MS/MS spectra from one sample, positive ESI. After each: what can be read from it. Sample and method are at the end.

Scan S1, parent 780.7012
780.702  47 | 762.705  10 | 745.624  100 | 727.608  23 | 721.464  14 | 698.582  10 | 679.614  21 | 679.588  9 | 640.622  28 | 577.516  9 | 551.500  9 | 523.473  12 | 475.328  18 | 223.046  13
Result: Tentative composition C48H94NO6+. This scan alone may not settle the call. Eluted at 9.3 min.

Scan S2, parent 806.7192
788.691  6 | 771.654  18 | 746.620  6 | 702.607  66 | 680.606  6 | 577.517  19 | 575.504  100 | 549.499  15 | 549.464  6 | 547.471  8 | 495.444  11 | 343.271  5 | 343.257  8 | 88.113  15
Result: Tentative composition C50H96NO6+. Eluted at 9.3 min.

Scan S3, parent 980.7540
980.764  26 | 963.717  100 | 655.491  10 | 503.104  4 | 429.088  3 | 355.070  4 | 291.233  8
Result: Tentative composition C58H103NNaO9+. This ion alone may not settle the call. Eluted at 9.7 min.

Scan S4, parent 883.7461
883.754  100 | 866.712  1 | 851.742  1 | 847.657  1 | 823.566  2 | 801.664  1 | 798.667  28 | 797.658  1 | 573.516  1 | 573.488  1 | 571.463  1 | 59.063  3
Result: The ion is C55H99N2O6+. This ion alone may not settle the call. Eluted at 9.8 min.

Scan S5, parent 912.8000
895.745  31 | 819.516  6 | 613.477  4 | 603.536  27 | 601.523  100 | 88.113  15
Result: The ion is C58H106NO6+. This scan alone may not settle the call. Eluted at 9.8 min.

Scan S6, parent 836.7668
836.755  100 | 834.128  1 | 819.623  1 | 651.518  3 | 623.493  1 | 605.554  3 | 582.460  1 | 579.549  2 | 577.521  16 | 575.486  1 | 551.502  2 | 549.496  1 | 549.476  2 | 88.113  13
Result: C52H102NO6+; most likely C52H98O6 as [M+NH4]+. No structure assigned. Eluted at 9.9 min.

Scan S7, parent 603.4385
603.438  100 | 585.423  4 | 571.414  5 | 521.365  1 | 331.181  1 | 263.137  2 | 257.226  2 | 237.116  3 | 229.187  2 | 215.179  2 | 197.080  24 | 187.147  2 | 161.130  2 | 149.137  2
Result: Tentative composition C38H60NaO4+. Estimated probability 0.54. Eluted at 10.0 min.
Peaks:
  187.147 C14H19+
  197.080 C10H13O4+
  215.179 C16H23+
  257.226 C19H29+
  571.414 C37H56NaO3+ (loss of CH4O)
  603.438 C38H60NaO4+ (precursor)

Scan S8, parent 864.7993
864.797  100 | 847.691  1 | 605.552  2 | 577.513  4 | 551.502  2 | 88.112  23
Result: Tentative composition C54H106NO6+. Estimated probability 0.80. Eluted at 10.1 min.
Peaks:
  551.502 C35H67O4+
  605.552 C39H73O4+
  864.797 C54H106NO6+ (precursor)

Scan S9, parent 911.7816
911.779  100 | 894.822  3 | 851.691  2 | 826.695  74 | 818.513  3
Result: Tentative composition C57H103N2O6+. This ion alone may not settle the call. Eluted at 10.1 min.

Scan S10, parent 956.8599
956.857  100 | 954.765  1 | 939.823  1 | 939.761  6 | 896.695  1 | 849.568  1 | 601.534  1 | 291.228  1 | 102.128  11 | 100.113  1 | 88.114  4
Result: Tentative composition C61H114NO6+. This scan alone may not settle the call. Estimated probability 0.70. Eluted at 10.3 min.

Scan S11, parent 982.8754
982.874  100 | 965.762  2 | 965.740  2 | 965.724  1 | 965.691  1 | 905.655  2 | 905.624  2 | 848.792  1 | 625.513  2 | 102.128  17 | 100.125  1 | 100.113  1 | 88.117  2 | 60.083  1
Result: Tentative composition C63H116NO6+. This scan alone may not settle the call. Estimated probability 0.84. Eluted at 10.4 min.

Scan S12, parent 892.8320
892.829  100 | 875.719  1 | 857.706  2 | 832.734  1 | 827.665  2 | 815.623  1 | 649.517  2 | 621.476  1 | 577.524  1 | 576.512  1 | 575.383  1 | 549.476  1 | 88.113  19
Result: Tentative composition C56H110NO6+. This scan alone may not settle the call. Estimated probability 0.71. Eluted at 10.4 min.

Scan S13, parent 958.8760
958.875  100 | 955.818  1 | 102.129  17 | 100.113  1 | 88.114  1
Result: Tentative composition C61H116NO6+. This scan alone may not settle the call. Eluted at 10.5 min.

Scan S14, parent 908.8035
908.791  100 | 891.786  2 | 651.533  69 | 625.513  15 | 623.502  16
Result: Tentative composition C59H106NO5+. This ion alone may not settle the call. Estimated probability 0.82. Eluted at 10.8 min.
Peaks:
  623.502 C41H67O4+
  651.533 C43H71O4+

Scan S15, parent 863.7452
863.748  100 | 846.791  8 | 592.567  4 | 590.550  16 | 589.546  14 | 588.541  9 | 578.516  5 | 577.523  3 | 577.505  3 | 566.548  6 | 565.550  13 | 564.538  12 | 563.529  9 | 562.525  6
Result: Tentative composition C55H100NaO5+. This ion alone may not settle the call. Eluted at 10.8 min.

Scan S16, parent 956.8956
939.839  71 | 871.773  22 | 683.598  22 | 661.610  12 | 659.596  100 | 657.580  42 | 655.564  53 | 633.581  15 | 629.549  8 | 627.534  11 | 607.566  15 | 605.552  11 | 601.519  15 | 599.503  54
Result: Tentative composition C62H118NO5+. Eluted at 11.0 min.

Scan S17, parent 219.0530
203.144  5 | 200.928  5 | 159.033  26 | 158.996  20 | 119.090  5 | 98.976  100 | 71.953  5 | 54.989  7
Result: Reads as metal adduct ion. Estimated probability 0.60. Eluted at 11.1 min.

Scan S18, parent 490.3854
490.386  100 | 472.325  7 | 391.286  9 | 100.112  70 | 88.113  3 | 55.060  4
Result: C30H52NO4+; most likely C30H51NO4 as [M+H]+. No structure assigned. Estimated probability 0.86. Eluted at 11.1 min.
Peaks:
  88.113 C5H14N+
  100.112 C6H14N+
  490.386 C30H52NO4+ (precursor)

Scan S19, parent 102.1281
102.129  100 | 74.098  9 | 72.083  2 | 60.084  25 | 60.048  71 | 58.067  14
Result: Tentative composition C6H16N+. Eluted at 11.2 min.

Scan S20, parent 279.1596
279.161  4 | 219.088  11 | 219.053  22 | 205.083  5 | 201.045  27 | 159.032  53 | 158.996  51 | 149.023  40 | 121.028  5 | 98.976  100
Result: Reads as calcium adduct ion (CaC10H27N2O4+). Estimated probability 0.73. Eluted at 11.2 min.

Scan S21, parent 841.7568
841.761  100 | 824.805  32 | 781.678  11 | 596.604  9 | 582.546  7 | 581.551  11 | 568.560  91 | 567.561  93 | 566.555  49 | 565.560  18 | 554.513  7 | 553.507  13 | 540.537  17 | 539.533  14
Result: The ion is C53H102NaO5+. This ion alone may not settle the call. Eluted at 11.2 min.

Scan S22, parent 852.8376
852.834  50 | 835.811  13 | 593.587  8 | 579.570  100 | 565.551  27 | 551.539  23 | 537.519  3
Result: C54H110NO5+; most likely C54H106O5 as [M+NH4]+. No structure assigned. Estimated probability 0.81. Eluted at 11.3 min.
Peaks:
  551.539 C36H71O3+
  579.570 C38H75O3+
  593.587 C39H77O3+
  835.811 C54H107O5+ (loss of NH3)
  852.834 C54H110NO5+ (precursor)

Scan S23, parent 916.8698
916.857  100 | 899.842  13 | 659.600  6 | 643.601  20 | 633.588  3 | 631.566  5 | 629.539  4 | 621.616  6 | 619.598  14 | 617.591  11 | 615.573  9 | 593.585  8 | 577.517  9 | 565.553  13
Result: C59H114NO5+; most likely C59H110O5 as [M+NH4]+. No structure assigned. Estimated probability 0.88. Eluted at 11.3 min.
Peaks:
  565.553 C37H73O3+
  577.517 C37H69O4+
  593.585 C39H77O3+
  615.573 C41H75O3+
  621.616 C41H81O3+
  631.566 C41H75O4+
  643.601 C43H79O3+
  659.600 C43H79O4+
  899.842 C59H111O5+ (loss of NH3)

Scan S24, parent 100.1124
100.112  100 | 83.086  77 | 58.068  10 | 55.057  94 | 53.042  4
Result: The ion is C6H14N+. Possibly formed in the source. Eluted at 11.4 min.

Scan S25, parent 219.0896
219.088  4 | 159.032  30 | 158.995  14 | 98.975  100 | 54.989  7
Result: Reads as metal adduct ion. Estimated probability 0.71. Eluted at 11.4 min.

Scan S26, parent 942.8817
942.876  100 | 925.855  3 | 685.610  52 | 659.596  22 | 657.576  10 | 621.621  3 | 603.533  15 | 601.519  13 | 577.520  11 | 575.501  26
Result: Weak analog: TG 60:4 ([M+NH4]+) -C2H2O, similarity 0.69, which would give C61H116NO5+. Eluted at 11.5 min.

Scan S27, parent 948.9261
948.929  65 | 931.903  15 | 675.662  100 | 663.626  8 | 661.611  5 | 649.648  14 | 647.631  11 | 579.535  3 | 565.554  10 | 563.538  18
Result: Tentative composition C61H122NO5+. Eluted at 12.1 min.
Peaks:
  563.538 C37H71O3+
  565.554 C37H73O3+
  647.631 C43H83O3+
  649.648 C43H85O3+
  663.626 C43H83O4+
  675.662 C45H87O3+
  931.903 C61H119O5+ (loss of NH3)
  948.929 C61H122NO5+ (precursor)

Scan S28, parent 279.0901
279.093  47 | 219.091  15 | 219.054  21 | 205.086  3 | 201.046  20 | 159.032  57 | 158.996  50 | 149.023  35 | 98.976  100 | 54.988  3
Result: Reads as metal adduct ion. Estimated probability 0.56. Eluted at 12.5 min.

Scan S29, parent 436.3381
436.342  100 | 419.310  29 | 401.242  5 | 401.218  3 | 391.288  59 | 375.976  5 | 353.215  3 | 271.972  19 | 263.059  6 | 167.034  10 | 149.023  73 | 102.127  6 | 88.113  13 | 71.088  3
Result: By mass alone: 102.127 C6H16N+, 88.113 C5H14N+. Eluted at 12.7 min.

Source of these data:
Species: Homo sapiens
This injection: material: plasma
Project: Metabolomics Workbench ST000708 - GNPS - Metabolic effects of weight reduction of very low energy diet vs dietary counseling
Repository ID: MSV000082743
